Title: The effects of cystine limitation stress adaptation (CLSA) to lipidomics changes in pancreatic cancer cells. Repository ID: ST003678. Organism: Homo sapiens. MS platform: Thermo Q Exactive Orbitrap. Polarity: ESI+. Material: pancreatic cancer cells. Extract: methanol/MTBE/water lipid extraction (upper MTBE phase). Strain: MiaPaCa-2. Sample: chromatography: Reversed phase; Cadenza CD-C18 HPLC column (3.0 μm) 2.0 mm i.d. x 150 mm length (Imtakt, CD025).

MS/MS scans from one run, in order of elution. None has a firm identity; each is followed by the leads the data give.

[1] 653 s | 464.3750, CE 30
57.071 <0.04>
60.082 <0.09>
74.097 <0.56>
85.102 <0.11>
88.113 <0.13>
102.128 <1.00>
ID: Best ion formula, uncertain: C28H50NO4+. A better scan would help confirm this. Confidence 0.76. The spectrum may be mixed.
Peaks: 60.082 = C3H10N+; 74.097 = C4H12N+; 85.102 = C6H13+; 88.113 = C5H14N+; 102.128 = C6H16N+

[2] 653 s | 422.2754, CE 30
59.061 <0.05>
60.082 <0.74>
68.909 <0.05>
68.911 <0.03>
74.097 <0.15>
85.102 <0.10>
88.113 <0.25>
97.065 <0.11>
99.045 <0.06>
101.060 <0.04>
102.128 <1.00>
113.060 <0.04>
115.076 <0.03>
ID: Tentative formulas, best first: C20H40NO8+, score 0.79. Under C20H40NO8+: main product ions: 99.045 C5H7O2+, 97.065 C6H9O+, 85.102 C6H13+. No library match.

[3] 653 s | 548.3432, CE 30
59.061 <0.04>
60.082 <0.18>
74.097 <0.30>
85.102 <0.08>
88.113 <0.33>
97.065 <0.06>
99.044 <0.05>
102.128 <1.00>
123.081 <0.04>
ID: Tentative formulas, best first: C27H50NO10+, score 0.86. Under C27H50NO10+: peaks explained: 123.081 C8H11O+, 99.044 C5H7O2+, 97.065 C6H9O+, 85.102 C6H13+. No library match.

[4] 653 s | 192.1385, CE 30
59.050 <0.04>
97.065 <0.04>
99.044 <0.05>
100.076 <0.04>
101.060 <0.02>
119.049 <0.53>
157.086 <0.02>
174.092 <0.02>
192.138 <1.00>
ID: By mass alone: 100.076 C5H10NO+, 97.065 C6H9O+. Formula: undetermined. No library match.

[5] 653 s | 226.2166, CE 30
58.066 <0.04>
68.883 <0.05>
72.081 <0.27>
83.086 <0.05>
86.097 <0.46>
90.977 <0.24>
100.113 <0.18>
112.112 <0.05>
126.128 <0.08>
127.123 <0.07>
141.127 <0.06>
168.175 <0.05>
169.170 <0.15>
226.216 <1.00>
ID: Likely formula C14H27NO ([M+H]+, ion C14H28NO+). Confidence 0.73.
Peaks: 58.066 = C3H8N+; 72.081 = C4H10N+; 83.086 = C6H11+; 86.097 = C5H12N+; 100.113 = C6H14N+; 112.112 = C7H14N+; 126.128 = C8H16N+; 141.127 = C9H17O+; 168.175 = C11H22N+; 226.216 = C14H28NO+ (precursor)

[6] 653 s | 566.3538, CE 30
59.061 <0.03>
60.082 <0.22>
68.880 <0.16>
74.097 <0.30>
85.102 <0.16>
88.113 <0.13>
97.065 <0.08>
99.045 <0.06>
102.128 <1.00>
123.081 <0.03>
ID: Tentative formulas, best first: C27H52NO11+, score 0.69. Under C27H52NO11+: assigned ions: 99.045 C5H7O2+, 97.065 C6H9O+, 85.102 C6H13+. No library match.

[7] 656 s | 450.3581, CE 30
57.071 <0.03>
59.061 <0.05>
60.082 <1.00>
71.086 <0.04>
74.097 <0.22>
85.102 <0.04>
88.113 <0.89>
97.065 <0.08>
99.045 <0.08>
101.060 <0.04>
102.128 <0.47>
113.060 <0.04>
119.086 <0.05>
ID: Best ion formula, uncertain: C27H48NO4+. This spectrum alone may not be enough to confirm it. Confidence 0.61. The spectrum may be mixed.
Peaks: 85.102 = C6H13+; 97.065 = C6H9O+; 99.045 = C5H7O2+; 119.086 = C9H11+

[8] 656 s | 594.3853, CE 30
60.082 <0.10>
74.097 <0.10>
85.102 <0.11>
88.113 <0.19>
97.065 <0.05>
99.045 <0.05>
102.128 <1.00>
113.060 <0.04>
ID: Tentative formulas, best first: C29H56NO11+, score 0.82. Under C29H56NO11+: assigned ions: 99.045 C5H7O2+, 97.065 C6H9O+, 85.102 C6H13+. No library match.

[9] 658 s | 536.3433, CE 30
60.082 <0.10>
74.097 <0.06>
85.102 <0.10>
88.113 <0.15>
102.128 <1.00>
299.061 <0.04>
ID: By mass alone: 102.128 C6H16N+, 88.113 C5H14N+, 85.102 C6H13+, 74.097 C4H12N+, 60.082 C3H10N+. Tentative formulas, best first: C26H50NO10+, score 0.88. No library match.

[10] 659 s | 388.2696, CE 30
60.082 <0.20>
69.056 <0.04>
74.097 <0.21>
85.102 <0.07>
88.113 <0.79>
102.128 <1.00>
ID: Best ion formula, uncertain: C20H38NO6+. Confidence 0.81.
Peaks: 85.102 = C6H13+

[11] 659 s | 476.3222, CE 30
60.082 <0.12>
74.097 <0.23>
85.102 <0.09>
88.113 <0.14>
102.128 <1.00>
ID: By mass alone: 102.128 C6H16N+, 88.113 C5H14N+, 85.102 C6H13+, 74.097 C4H12N+. Tentative formulas, best first: C24H46NO8+, score 0.84. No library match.

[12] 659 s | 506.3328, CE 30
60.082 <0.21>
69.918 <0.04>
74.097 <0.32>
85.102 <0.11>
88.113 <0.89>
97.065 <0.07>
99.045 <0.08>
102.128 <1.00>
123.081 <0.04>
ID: Tentative formulas, best first: C25H48NO9+, score 0.75. Under C25H48NO9+: assigned ions: 123.081 C8H11O+, 99.045 C5H7O2+, 97.065 C6H9O+, 85.102 C6H13+. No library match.

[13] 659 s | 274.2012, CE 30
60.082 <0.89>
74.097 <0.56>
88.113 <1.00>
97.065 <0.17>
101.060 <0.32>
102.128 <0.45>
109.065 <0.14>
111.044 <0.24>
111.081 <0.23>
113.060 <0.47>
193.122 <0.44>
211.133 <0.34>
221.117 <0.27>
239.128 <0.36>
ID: Best ion formula, uncertain: C14H28NO4+. Confidence 0.85.
Peaks: 97.065 = C6H9O+; 101.060 = C5H9O2+; 109.065 = C7H9O+; 111.044 = C6H7O2+; 111.081 = C7H11O+; 113.060 = C6H9O2+; 193.122 = C12H17O2+; 211.133 = C12H19O3+

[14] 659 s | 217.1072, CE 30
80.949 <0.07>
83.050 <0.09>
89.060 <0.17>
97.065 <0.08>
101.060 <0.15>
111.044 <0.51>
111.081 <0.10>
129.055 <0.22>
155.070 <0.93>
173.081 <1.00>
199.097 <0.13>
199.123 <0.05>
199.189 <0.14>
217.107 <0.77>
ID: [M+H]+ of C10H16O5; a weak lead is Lactone G (AA-DEG), O=C1CCCCC(=O)OCCOCCO1 or something close to it. Confidence 0.61.
Possible structures for C10H16O5 [M+H]+ (probability): Lactone G (AA-DEG), O=C1CCCCC(=O)OCCOCCO1 (0.30); other (0.70)
Peaks: 83.050 = C5H7O+; 89.060 = C4H9O2+; 97.065 = C6H9O+; 101.060 = C5H9O2+; 111.044 = C6H7O2+; 111.081 = C7H11O+; 129.055 = C6H9O3+; 155.070 = C8H11O3+; 173.081 = C8H13O4+; 199.097 = C10H15O4+; 217.107 = C10H17O5+ (precursor)

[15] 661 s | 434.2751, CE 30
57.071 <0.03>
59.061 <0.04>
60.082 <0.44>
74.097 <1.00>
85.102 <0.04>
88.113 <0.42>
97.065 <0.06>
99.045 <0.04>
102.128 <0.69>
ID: Tentative formulas, best first: C21H40NO8+, score 0.87. Under C21H40NO8+: fragment formulas: 99.045 C5H7O2+, 97.065 C6H9O+, 85.102 C6H13+. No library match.

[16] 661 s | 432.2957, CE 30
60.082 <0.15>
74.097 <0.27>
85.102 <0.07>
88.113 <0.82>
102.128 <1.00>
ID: Best ion formula, uncertain: C22H42NO7+. Confidence 0.50.
Peaks: 85.102 = C6H13+

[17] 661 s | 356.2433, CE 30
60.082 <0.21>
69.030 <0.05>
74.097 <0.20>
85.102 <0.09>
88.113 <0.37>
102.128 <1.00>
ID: Best ion formula, uncertain: C19H34NO5+. Confidence 0.87. The spectrum may be mixed.
Possible structures for C19H30O5 [M+NH4]+ (probability): Dodecyl gallate, CCCCCCCCCCCCOC(=O)c1cc(O)c(O)c(O)c1 (0.18); other (0.82)
Peaks: 60.082 = C3H10N+; 74.097 = C4H12N+; 85.102 = C6H13+; 88.113 = C5H14N+; 102.128 = C6H16N+

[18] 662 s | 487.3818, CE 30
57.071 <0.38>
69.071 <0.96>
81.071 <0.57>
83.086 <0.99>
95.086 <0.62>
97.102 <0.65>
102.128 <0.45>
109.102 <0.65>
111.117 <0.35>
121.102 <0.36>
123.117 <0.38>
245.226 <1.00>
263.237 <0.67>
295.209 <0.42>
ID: By mass alone: 123.117 C9H15+, 121.102 C9H13+, 111.117 C8H15+, 109.102 C8H13+, 102.128 C6H16N+, 97.102 C7H13+, 95.086 C7H11+, 83.086 C6H11+, 81.071 C6H9+, 69.071 C5H9+. Formula: undetermined. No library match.

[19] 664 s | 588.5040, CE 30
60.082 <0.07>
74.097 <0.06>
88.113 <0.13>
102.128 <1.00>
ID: By mass alone: 102.128 C6H16N+, 88.113 C5H14N+, 74.097 C4H12N+. Formula: undetermined. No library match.

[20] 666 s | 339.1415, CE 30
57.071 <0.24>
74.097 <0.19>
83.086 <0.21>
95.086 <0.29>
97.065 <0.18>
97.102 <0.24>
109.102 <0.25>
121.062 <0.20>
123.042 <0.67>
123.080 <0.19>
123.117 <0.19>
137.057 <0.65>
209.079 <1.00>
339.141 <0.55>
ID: Best ion formula, uncertain: C15H24NaO7+. Confidence 0.59.
Peaks: 57.071 = C4H9+; 83.086 = C6H11+; 95.086 = C7H11+; 97.065 = C6H9O+; 97.102 = C7H13+; 109.102 = C8H13+; 121.062 = C6H10NaO+; 123.042 = C5H8NaO2+; 123.080 = C8H11O+; 123.117 = C9H15+; 137.057 = C6H10NaO2+; 209.079 = C9H14NaO4+; 339.141 = C15H24NaO7+ (precursor)

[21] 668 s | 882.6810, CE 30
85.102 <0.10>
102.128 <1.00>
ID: By mass alone: 102.128 C6H16N+, 85.102 C6H13+. Formula: undetermined. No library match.

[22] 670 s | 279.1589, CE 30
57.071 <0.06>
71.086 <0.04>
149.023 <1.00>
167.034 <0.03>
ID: [M+H]+ of C16H22O4; best candidate, uncertain: MEHP, CCCCC(CC)COC(=O)c1ccccc1C(=O)O. Likely class: Benzene and substituted derivatives. Confidence 0.66.
Possible structures for C16H22O4 [M+H]+ (probability): MEHP, CCCCC(CC)COC(=O)c1ccccc1C(=O)O (0.66); Octyl hydrogen phthalate, CCCCCCCCOC(=O)c1ccccc1C(=O)O (0.04); other (0.30)
Peaks: 57.071 = C4H9+; 71.086 = C5H11+; 149.023 = C8H5O3+

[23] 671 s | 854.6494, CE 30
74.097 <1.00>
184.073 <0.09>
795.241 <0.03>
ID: Best ion formula, uncertain: C52H88NO8+. This ion alone may not settle the call. Confidence 0.76.
Peaks: 74.097 = C4H12N+

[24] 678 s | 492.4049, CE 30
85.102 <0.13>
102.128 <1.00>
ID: Best ion formula, uncertain: C30H54NO4+. Confidence 0.81.
Peaks: 85.102 = C6H13+

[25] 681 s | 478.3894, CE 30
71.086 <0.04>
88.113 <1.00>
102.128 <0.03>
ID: Best ion formula, uncertain: C29H52NO4+. Confidence 0.84.
Peaks: 71.086 = C5H11+; 88.113 = C5H14N+

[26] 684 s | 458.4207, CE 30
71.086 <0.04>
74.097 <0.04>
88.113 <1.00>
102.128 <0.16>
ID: Best ion formula, uncertain: C27H56NO4+. A better scan would help confirm this. Confidence 0.69.
Peaks: 71.086 = C5H11+

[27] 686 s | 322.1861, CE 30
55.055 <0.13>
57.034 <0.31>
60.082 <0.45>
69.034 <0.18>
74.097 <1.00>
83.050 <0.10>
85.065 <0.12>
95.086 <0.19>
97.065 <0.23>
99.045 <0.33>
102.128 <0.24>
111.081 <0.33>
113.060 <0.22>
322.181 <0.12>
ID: Best ion formula, uncertain: C14H28NO7+. Confidence 0.76.
Peaks: 55.055 = C4H7+; 57.034 = C3H5O+; 69.034 = C4H5O+; 83.050 = C5H7O+; 85.065 = C5H9O+; 95.086 = C7H11+; 97.065 = C6H9O+; 99.045 = C5H7O2+; 111.081 = C7H11O+; 113.060 = C6H9O2+

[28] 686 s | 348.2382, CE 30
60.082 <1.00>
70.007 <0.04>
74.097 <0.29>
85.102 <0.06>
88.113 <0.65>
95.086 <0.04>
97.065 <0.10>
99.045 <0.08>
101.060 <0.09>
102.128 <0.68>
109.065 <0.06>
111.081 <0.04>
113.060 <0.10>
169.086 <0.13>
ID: Best ion formula, uncertain: C17H34NO6+. Confidence 0.85.
Peaks: 85.102 = C6H13+; 95.086 = C7H11+; 97.065 = C6H9O+; 99.045 = C5H7O2+; 101.060 = C5H9O2+; 109.065 = C7H9O+; 113.060 = C6H9O2+; 169.086 = C9H13O3+

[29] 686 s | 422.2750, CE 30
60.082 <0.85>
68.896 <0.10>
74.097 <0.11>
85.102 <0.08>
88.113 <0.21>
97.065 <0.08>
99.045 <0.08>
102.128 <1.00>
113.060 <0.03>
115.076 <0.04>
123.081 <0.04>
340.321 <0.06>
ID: By mass alone: 102.128 C6H16N+, 99.045 C5H7O2+, 97.065 C6H9O+, 88.113 C5H14N+, 85.102 C6H13+, 74.097 C4H12N+. Formula: undetermined. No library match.
